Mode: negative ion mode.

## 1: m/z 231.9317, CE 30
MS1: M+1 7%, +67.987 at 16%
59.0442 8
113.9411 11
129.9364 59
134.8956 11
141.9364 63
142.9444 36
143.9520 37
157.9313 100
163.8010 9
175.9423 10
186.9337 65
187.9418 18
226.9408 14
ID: Reads as inorganic or metal-containing ion. Eluted at 7.3 min.

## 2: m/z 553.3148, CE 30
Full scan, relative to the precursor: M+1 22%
87.0451 20 C4H7O2-
144.9234 2
152.9963 4
158.8382 1
223.0392 2
226.9544 2
241.2169 2
255.2046 2
255.2329 100 C16H31O2-
256.2354 2
269.2499 2
459.9924 1
553.3133 2 C26H50O10P- precursor
ID: Ion formula probably C26H50O10P-. Eluted at 7.3 min.

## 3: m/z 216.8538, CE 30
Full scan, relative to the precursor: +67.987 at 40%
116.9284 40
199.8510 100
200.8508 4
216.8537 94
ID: Reads as inorganic or metal-containing ion. Eluted at 7.3 min.

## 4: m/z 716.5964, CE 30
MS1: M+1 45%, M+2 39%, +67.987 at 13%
100.9336 4
116.9290 5
152.9958 21 C4H6ClO4-
241.2169 6 C15H29O2-
255.2329 100 C16H31O2-
256.2370 10
281.2485 39 C18H33O2-
282.2511 4
379.1568 3
381.1717 4
381.3337 5
383.3547 4
424.3789 4
426.3942 3
460.2826 8
670.6276 4
680.6199 47 C42H82NO5- (loss of HCl)
681.6215 4
ID: Ion C42H83ClNO5-, likely [M+Cl]- of C42H83NO5; structure open. Eluted at 7.3 min.

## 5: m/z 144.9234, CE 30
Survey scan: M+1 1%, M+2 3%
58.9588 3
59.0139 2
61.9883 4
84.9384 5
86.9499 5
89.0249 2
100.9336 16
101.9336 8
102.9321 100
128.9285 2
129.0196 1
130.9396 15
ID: Reads as inorganic or metal-containing ion. Eluted at 7.3 min.

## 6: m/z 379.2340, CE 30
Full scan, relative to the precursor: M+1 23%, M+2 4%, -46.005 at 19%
58.0195 1
78.9591 2
84.9388 2
99.9260 3
100.9335 5
114.0565 1
116.9286 19
130.8777 6
174.8668 5
238.8357 27
239.8357 5
275.1511 13 C13H23O6-
310.7444 7
311.7465 2
333.2285 100 C17H33O6- (loss of CH2O2)
334.2318 2
335.1700 2
ID: Ion formula C18H35O8-; adduct and structure open. A better scan would help confirm this. Eluted at 7.3 min.

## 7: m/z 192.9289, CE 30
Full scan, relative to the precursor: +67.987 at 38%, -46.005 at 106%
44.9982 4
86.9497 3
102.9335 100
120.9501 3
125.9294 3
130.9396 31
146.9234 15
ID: Reads as inorganic or metal-containing ion. Eluted at 7.3 min.

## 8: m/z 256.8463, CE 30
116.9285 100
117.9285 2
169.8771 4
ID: Reads as inorganic or metal-containing ion. Eluted at 7.3 min.

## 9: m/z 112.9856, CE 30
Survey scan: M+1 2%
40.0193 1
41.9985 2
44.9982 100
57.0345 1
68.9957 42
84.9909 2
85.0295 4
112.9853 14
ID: Ion formula C2F3O2-; adduct and structure open. Some main peaks are unassigned, so the spectrum may be mixed. Eluted at 7.3 min.

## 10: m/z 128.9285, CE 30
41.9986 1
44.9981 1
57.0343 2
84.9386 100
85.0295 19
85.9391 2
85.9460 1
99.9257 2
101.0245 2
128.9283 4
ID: Reads as inorganic or metal-containing ion. The spectrum may be mixed. Eluted at 7.3 min.

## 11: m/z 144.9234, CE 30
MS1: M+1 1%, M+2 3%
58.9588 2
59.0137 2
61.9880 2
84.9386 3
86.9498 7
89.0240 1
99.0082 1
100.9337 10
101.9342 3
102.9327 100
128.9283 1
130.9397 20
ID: Reads as inorganic or metal-containing ion. Eluted at 7.3 min.

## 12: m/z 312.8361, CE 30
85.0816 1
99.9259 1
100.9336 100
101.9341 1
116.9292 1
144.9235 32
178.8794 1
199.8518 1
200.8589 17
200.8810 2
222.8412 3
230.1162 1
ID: Reads as inorganic or metal-containing ion. Eluted at 7.3 min.

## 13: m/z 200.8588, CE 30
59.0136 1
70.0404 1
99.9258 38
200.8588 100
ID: Reads as inorganic or metal-containing ion. A better scan would help confirm this. Eluted at 7.3 min.

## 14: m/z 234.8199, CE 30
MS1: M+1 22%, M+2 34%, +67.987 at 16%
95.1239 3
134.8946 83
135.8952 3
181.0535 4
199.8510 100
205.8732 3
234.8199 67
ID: Reads as inorganic or metal-containing ion. Eluted at 7.3 min.

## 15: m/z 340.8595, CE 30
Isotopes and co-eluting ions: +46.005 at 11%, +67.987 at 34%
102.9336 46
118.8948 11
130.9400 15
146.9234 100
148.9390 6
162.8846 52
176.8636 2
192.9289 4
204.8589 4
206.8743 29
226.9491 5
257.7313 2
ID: Reads as inorganic or metal-containing ion. Eluted at 7.3 min.

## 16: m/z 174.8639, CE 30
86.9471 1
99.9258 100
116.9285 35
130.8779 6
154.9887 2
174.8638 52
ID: Reads as inorganic or metal-containing ion. Eluted at 7.3 min.

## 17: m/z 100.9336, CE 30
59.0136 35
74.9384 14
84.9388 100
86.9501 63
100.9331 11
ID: Reads as inorganic or metal-containing ion. Eluted at 7.3 min.

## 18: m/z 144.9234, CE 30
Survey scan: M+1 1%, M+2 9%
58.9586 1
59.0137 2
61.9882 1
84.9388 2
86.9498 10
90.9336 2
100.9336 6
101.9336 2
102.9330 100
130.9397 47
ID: Reads as inorganic or metal-containing ion. Eluted at 7.3 min.

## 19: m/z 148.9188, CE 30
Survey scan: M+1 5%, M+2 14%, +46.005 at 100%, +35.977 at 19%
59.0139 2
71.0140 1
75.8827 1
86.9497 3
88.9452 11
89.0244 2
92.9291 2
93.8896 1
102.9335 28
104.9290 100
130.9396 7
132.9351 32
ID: Reads as inorganic or metal-containing ion. Eluted at 7.3 min.

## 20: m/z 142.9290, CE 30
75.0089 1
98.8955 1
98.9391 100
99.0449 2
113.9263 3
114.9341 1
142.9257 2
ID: Reads as inorganic or metal-containing ion. Eluted at 7.3 min.

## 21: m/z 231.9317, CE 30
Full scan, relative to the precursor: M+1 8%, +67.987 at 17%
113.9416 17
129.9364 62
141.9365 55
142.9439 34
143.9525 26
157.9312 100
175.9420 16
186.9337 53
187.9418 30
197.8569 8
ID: Reads as inorganic or metal-containing ion. Eluted at 7.3 min.

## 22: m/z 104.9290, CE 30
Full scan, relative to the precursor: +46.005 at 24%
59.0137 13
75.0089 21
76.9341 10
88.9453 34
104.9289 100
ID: Reads as inorganic or metal-containing ion. A better scan would help confirm this. Eluted at 7.3 min.

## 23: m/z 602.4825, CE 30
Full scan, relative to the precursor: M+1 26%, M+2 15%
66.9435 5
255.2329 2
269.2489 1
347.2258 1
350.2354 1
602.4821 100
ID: Ion formula probably C34H68NO5S-. Eluted at 7.3 min.

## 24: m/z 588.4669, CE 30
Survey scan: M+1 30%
78.9856 2
80.9650 3
96.9600 1
100.9333 1
144.9234 3
241.2175 12 C15H29O2-
255.2329 100 C16H31O2-
256.2362 5
333.2104 37 C17H33O4S-
334.2143 2
347.2264 4 C18H35O4S-
588.4667 25 C33H66NO5S- precursor
ID: Ion formula probably C33H66NO5S-. Eluted at 7.3 min.
Possible structures for C33H67NO5S [M-H]- (probability): 0.21 2-(hexadecanoylamino)-3-hydroxyheptadecane-1-sulfonic acid, CCCCCCCCCCCCCCCC(=O)NC(CS(=O)(=O)O)C(O)CCCCCCCCCCCCCC | 0.79 none of these

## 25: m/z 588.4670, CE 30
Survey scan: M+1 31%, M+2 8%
78.9858 1
80.9652 2
144.9232 3
241.2169 12 C15H29O2-
255.2330 100 C16H31O2-
256.2356 4
260.7951 2
333.2107 35 C17H33O4S-
334.2142 1
335.1907 1
347.2267 3
366.6825 1
588.4670 25 C33H66NO5S- precursor
ID: Ion formula probably C33H66NO5S-. Eluted at 7.4 min.
Possible structures for C33H67NO5S [M-H]- (probability): 0.21 2-(hexadecanoylamino)-3-hydroxyheptadecane-1-sulfonic acid, CCCCCCCCCCCCCCCC(=O)NC(CS(=O)(=O)O)C(O)CCCCCCCCCCCCCC | 0.79 none of these

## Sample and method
Source: Lacticaseibacillus casei
MS platform: Thermo Orbitrap Exploris 120
Medium: MRS
Genotype: wild type
Dose: 1.5 mM
Material: bacterial cells
Treatment: hydrogen peroxide oxidative stress
Method: negative ion mode, reversed phase
Time: 2 hours
Data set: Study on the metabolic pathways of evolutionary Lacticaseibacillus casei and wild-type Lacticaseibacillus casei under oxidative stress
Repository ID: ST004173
